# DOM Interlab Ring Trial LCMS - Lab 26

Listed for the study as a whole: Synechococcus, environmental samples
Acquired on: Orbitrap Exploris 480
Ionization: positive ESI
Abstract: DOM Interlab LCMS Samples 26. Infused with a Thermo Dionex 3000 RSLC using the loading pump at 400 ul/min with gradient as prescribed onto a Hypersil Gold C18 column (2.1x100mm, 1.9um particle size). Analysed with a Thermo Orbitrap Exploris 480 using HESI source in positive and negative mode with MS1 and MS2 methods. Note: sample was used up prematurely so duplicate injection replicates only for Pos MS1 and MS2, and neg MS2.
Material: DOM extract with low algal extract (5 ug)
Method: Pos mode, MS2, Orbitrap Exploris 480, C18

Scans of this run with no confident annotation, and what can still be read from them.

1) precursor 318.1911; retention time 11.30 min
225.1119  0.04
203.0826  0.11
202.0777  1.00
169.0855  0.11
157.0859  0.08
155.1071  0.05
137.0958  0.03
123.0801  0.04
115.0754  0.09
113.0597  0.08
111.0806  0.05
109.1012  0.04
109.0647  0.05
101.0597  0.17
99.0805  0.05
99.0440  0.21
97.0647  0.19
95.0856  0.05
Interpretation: Ion formula probably C15H28NO6+. The call may need more than this one scan. Much of the strong signal is not assigned to this ion.

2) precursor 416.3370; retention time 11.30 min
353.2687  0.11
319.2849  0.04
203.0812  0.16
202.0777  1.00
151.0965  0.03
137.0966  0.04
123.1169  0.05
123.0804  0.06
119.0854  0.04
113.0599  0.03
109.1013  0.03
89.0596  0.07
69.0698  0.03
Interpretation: Ion formula probably C23H46NO5+. The call may need more than this one scan.

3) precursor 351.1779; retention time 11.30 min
351.1782  0.95 C17H28NaO6+ precursor
333.2790  0.04
319.2634  0.18
293.1358  0.24 C14H22NaO5+ (loss of C3H6O)
291.1574  0.08 C15H24NaO4+ (loss of C2H4O2)
263.1998  0.04
237.1092  0.08 C11H18NaO4+
235.0952  0.04
233.1151  0.04 C12H18NaO3+
221.1151  0.04
203.0808  0.15
202.0777  1.00
181.0834  0.04 C8H14NaO3+
175.1483  0.05 C13H19+
163.1484  0.06 C12H19+
151.1483  0.07 C11H19+
147.1167  0.05 C11H15+
137.1325  0.06 C10H17+
135.1168  0.06 C10H15+
125.0963  0.05 C8H13O+
123.1167  0.12 C9H15+
123.0806  0.11
123.0418  0.10 C5H8NaO2+
121.1013  0.10 C9H13+
111.1169  0.09 C8H15+
111.0807  0.06 C7H11O+
109.1012  0.29 C8H13+
109.0648  0.05 C7H9O+
107.0856  0.08 C8H11+
97.1011  0.10 C7H13+
95.0855  0.16 C7H11+
85.0649  0.04 C5H9O+
83.0855  0.16 C6H11+
81.0699  0.12 C6H9+
69.0698  0.17 C5H9+
55.0542  0.06 C4H7+
Interpretation: Ion formula probably C17H28NaO6+. The call may need more than this one scan.

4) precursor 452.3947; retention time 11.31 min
435.3682  0.48 C24H51O6+ (loss of NH3)
239.1489  0.69 C10H23O6+
203.0815  0.19
202.0777  1.00
197.2272  0.03
195.1238  0.03
177.1126  0.13
163.1331  0.03
151.0966  0.07 C6H15O4+
145.1229  0.04
133.0860  0.70
130.0864  0.08
111.1165  0.05 C8H15+
109.1012  0.04
97.1012  0.06 C7H13+
97.0648  0.03
95.0856  0.04
89.0597  0.95
85.1012  0.15 C6H13+
71.0855  0.21 C5H11+
57.0699  0.19 C4H9+
Interpretation: The ion is C24H54NO6+.

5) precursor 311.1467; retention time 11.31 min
311.1466  1.00 C14H24NaO6+ precursor
275.2003  0.04
261.2212  0.05
253.1415  0.05 C12H22NaO4+ (loss of C2H2O2)
253.1056  0.04
251.1260  0.05 C12H20NaO4+ (loss of C2H4O2)
237.1099  0.19 C11H18NaO4+ (loss of C3H6O2)
203.0810  0.15
202.0777  0.97
195.0996  0.05 C9H16NaO3+
193.0837  0.07 C9H14NaO3+
181.0835  0.07 C8H14NaO3+
151.1479  0.04 C11H19+
149.1324  0.06 C11H17+
137.0962  0.04 C9H13O+
137.0575  0.06 C6H10NaO2+
135.1169  0.07 C10H15+
127.1117  0.05 C8H15O+
125.0961  0.05 C8H13O+
123.1168  0.13 C9H15+
123.0804  0.09
123.0416  0.20 C5H8NaO2+
121.1013  0.09 C9H13+
121.0625  0.04 C6H10NaO+
111.1167  0.07 C8H15+
109.1012  0.19 C8H13+
107.0857  0.05 C8H11+
97.1011  0.13 C7H13+
97.0647  0.09 C6H9O+
95.0855  0.17 C7H11+
93.0698  0.08 C7H9+
83.0854  0.12 C6H11+
81.0698  0.14 C6H9+
69.0698  0.16 C5H9+
57.0334  0.08 C3H5O+
55.0543  0.04 C4H7+
Interpretation: Ion formula probably C14H24NaO6+.

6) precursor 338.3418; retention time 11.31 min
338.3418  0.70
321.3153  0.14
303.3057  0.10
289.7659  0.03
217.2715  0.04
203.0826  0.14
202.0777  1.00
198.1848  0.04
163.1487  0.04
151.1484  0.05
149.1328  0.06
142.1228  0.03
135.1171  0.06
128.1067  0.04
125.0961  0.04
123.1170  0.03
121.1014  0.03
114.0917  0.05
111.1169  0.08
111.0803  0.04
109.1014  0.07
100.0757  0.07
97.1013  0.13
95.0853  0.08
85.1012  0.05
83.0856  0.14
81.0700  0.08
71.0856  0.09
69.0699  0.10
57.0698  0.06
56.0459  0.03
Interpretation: The ion is C22H44NO+.

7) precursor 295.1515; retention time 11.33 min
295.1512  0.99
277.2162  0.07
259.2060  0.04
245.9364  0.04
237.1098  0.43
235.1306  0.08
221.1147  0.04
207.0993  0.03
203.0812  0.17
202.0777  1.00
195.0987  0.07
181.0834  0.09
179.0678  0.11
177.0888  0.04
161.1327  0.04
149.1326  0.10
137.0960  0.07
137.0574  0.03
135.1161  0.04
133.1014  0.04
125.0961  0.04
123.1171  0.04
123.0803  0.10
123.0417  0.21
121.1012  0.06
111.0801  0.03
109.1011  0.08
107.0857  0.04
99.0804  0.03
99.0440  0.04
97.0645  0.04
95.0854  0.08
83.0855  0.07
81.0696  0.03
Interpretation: Reads as magnesium adduct ion (MgC16H24O2Na+).

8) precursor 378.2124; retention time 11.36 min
359.0396  0.03
246.1808  0.03
203.0826  0.11
202.0777  1.00
177.1532  0.03
141.0910  0.05 C8H13O2+
123.0808  0.08
115.0754  0.07 C6H11O2+
113.9001  0.03
113.0599  0.08 C6H9O2+
111.0806  0.07 C7H11O+
109.1011  0.04
101.0598  0.08 C5H9O2+
99.0440  0.17 C5H7O2+
97.0647  0.12 C6H9O+
73.0647  0.03
57.0335  0.07 C3H5O+
55.0544  0.05 C4H7+
Interpretation: Ion formula probably C17H32NO8+.
Chance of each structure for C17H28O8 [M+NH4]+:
- C(OCC(COCC1CO1)(COCC1CO1)COCC1CO1)C1CO1 (0.19)
- none of these (0.81)
